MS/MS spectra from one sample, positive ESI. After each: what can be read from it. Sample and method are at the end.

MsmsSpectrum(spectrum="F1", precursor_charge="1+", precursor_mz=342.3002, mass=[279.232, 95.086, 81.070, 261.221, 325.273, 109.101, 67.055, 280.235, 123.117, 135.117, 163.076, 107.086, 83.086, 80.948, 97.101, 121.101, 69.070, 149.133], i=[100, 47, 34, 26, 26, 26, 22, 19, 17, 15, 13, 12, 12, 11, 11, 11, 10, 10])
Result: A weak lead: FA 18:2;O ethyl ester, C20H36O3, [M+NH4]+. (p = 0.66). RT = 6.8 min.
Peaks:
325.273 C20H37O3+ loss of NH3
279.232 C18H31O2+ loss of C2H9NO
261.221 C18H29O+ loss of C2H11NO2
149.133 C11H17+
135.117 C10H15+
123.117 C9H15+
121.101 C9H13+
109.101 C8H13+
107.086 C8H11+
97.101 C7H13+
95.086 C7H11+
83.086 C6H11+
81.070 C6H9+
69.070 C5H9+
67.055 C5H7+

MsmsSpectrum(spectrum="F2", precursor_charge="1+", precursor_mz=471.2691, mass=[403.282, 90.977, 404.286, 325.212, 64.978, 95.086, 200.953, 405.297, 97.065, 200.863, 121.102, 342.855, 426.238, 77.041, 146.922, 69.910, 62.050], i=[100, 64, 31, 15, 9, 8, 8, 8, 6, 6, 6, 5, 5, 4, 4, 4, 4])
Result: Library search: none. No confident formula. Precursor loses C6H10O4 to 325.212. By mass alone: 121.102 C9H13+, 97.065 C6H9O+, 95.086 C7H11+. RT = 6.7 min

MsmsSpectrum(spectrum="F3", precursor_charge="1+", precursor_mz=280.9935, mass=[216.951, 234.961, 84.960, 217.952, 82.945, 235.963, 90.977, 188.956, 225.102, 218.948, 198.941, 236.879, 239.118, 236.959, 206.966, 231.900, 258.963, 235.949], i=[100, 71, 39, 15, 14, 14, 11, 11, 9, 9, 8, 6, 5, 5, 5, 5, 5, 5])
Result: Likely inorganic or metal-containing ion. (p = 0.80). RT = 8.4 min

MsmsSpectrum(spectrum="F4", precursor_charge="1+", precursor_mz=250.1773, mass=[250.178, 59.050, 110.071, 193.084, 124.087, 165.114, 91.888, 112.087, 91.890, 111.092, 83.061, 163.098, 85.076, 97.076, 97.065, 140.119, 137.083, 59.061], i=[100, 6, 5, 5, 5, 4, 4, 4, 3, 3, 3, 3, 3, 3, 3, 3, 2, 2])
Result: Tentative composition C13H25NNaO2+. This ion alone may not settle the call. RT = 7.5 min

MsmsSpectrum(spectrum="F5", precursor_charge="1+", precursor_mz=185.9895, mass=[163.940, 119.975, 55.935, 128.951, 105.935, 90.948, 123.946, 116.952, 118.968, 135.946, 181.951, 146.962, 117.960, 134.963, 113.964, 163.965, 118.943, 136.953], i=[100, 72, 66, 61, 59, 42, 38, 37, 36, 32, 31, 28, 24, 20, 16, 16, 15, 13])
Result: Likely inorganic or metal-containing ion. (p = 0.80). RT = 8.5 min
